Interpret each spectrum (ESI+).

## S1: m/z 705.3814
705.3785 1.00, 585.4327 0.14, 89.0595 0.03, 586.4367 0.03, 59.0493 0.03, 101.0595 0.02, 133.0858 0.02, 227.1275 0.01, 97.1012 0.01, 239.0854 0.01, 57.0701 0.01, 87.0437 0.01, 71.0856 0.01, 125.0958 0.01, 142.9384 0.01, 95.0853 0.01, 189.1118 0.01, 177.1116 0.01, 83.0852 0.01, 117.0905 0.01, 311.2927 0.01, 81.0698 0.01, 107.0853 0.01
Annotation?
Small ions: 133.0858 C6H13O3+, 125.0958 C8H13O+, 101.0595 C5H9O2+, 97.1012 C7H13+, 95.0853 C7H11+, 89.0595 C4H9O2+, 87.0437 C4H7O2+, 71.0856 C5H11+, 59.0493 C3H7O+, 57.0701 C4H9+. No formula scored well. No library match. Eluted at 8.2 min.

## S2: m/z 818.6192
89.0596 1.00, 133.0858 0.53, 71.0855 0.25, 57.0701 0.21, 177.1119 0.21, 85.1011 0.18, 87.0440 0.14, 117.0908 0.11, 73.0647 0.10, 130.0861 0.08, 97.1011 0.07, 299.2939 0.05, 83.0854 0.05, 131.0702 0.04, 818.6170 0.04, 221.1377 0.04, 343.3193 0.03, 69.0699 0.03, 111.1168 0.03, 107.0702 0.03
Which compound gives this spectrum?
Tentatively CCCCCCCCCCCCCCCOCCOCCOCCOCCOCCOCCOCCOCCOCCOCCOCCOCCOCCO or a related isomer (C41H84O14, [M+NH4]+). Likely class: Organooxygen compounds. Eluted at 8.2 min.
Possible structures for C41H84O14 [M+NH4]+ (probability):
  CCCCCCCCCCCCCCCOCCOCCOCCOCCOCCOCCOCCOCCOCCOCCOCCOCCOCCO 51%
  other 49%
Annotated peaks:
  57.0701 C4H9+
  71.0855 C5H11+
  73.0647 C4H9O+
  83.0854 C6H11+
  85.1011 C6H13+
  87.0440 C4H7O2+
  89.0596 C4H9O2+
  97.1011 C7H13+
  117.0908 C6H13O2+
  133.0858 C6H13O3+
  177.1119 C8H17O4+
  299.2939 C19H39O2+
  818.6170 C41H88NO14+ (precursor)

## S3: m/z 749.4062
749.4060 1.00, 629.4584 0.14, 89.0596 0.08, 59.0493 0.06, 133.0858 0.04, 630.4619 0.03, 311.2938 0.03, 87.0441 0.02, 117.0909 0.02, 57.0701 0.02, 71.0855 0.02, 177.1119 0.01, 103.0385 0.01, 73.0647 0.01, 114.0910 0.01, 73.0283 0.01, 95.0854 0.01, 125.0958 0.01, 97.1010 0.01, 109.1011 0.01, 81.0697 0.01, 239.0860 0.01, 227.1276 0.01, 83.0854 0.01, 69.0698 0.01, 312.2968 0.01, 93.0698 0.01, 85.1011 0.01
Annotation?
Small ions: 133.0858 C6H13O3+, 125.0958 C8H13O+, 117.0909 C6H13O2+, 114.0910 C6H12NO+, 109.1011 C8H13+, 103.0385 C4H7O3+, 97.1010 C7H13+, 95.0854 C7H11+, 89.0596 C4H9O2+, 87.0441 C4H7O2+, 81.0697 C6H9+, 73.0647 C4H9O+, 73.0283 C3H5O2+, 71.0855 C5H11+, 59.0493 C3H7O+, 57.0701 C4H9+. No formula scored well. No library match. Eluted at 8.2 min.

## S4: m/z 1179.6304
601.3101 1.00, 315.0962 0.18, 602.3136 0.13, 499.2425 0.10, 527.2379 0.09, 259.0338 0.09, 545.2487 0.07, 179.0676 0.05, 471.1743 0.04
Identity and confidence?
Composition C56H102NaO20P2+; not identified further. Another ion of the same compound would help confirm this. Some main peaks are unassigned, so the spectrum may be mixed. Eluted at 8.3 min.

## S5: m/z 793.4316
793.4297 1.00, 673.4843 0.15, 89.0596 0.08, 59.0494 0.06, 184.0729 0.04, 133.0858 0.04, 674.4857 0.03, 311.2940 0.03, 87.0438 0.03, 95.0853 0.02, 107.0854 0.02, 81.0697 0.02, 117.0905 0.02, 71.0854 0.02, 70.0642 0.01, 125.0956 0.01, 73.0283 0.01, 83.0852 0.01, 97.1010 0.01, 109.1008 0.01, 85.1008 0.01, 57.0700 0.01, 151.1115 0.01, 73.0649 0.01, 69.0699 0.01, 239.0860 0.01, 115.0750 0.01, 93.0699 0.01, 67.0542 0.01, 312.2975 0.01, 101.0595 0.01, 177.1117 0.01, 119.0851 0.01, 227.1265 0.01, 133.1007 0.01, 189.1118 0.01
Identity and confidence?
Small ions: 151.1115 C10H15O+, 133.0858 C6H13O3+, 125.0956 C8H13O+, 117.0905 C6H13O2+, 109.1008 C8H13+, 107.0854 C8H11+, 97.1010 C7H13+, 95.0853 C7H11+, 89.0596 C4H9O2+, 87.0438 C4H7O2+, 85.1008 C6H13+, 83.0852 C6H11+, 81.0697 C6H9+, 73.0649 C4H9O+, 73.0283 C3H5O2+, 71.0854 C5H11+, 59.0494 C3H7O+, 57.0700 C4H9+. No formula scored well. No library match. Eluted at 8.3 min.

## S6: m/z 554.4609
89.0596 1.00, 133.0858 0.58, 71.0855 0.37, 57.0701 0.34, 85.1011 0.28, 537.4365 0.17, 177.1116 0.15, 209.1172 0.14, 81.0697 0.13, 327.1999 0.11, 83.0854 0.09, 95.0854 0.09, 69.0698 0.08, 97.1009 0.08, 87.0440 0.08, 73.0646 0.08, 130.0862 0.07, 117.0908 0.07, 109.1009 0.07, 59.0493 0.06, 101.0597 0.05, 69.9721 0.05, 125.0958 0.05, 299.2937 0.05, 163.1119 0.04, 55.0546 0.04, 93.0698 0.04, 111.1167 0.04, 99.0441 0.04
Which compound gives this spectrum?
Tentatively CCCCCCCCCCCCCCCOCCOCCOCCOCCOCCOCCOCCO or a related isomer (C29H60O8, [M+NH4]+). Likely class: Organooxygen compounds. Eluted at 8.3 min.
Possible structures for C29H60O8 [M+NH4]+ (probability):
  CCCCCCCCCCCCCCCOCCOCCOCCOCCOCCOCCOCCO 62%
  other 38%
Annotated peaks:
  55.0546 C4H7+
  57.0701 C4H9+
  59.0493 C3H7O+
  69.0698 C5H9+
  71.0855 C5H11+
  73.0646 C4H9O+
  81.0697 C6H9+
  83.0854 C6H11+
  85.1011 C6H13+
  87.0440 C4H7O2+
  93.0698 C7H9+
  95.0854 C7H11+
  97.1009 C7H13+
  101.0597 C5H9O2+
  109.1009 C8H13+
  111.1167 C8H15+
  117.0908 C6H13O2+
  125.0958 C8H13O+
  163.1119 C11H15O+
  209.1172 C12H17O3+
  299.2937 C19H39O2+
  327.1999 C14H31O8+
  537.4365 C29H61O8+ (loss of NH3)

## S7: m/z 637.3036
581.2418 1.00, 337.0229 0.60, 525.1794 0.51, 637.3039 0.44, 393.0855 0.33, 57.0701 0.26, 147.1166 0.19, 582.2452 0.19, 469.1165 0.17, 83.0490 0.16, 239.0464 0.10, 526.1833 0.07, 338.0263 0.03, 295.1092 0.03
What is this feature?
Ion formula probably C33H51O8P2+. Eluted at 8.3 min.
Possible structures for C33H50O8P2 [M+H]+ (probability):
  CC(C)(C)c1ccc(OP2(=O)OCC3(CO2)COP(=O)(Oc2ccc(C(C)(C)C)cc2C(C)(C)C)OC3)c(C(C)(C)C)c1 47%
  other 53%
Annotated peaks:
  57.0701 C4H9+
  83.0490 C5H7O+
  147.1166 C11H15+
  239.0464 C11H12O4P+
  337.0229 C11H15O8P2+
  393.0855 C15H23O8P2+
  469.1165 C21H27O8P2+
  525.1794 C25H35O8P2+
  581.2418 C29H43O8P2+ (loss of C4H8)
  637.3039 C33H51O8P2+ (precursor)

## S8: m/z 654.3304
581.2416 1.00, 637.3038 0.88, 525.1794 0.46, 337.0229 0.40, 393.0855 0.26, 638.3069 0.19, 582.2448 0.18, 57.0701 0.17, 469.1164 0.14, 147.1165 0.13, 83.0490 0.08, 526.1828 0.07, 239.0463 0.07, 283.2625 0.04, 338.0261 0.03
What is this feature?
[M+NH4]+ of C33H50O8P2; best candidate, uncertain: CC(C)(C)c1ccc(OP2(=O)OCC3(CO2)COP(=O)(Oc2ccc(C(C)(C)C)cc2C(C)(C)C)OC3)c(C(C)(C)C)c1. A better scan would help confirm this. Eluted at 8.3 min.
Possible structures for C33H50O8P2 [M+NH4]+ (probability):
  CC(C)(C)c1ccc(OP2(=O)OCC3(CO2)COP(=O)(Oc2ccc(C(C)(C)C)cc2C(C)(C)C)OC3)c(C(C)(C)C)c1 60%
  other 40%
Annotated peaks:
  57.0701 C4H9+
  83.0490 C5H7O+
  147.1165 C11H15+
  239.0463 C11H12O4P+
  337.0229 C11H15O8P2+
  393.0855 C15H23O8P2+
  469.1164 C21H27O8P2+
  525.1794 C25H35O8P2+
  581.2416 C29H43O8P2+ (loss of C4H11N)
  637.3038 C33H51O8P2+ (loss of NH3)

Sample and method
Source given for the study: built environment
Instrument: Q Exactive
Extract: 50% ethanol
Method: C18 positive ESI Q Exactive Plus
Surface location: couch_Rarmrest
Setting: research building
Material: leather surface swab
Title: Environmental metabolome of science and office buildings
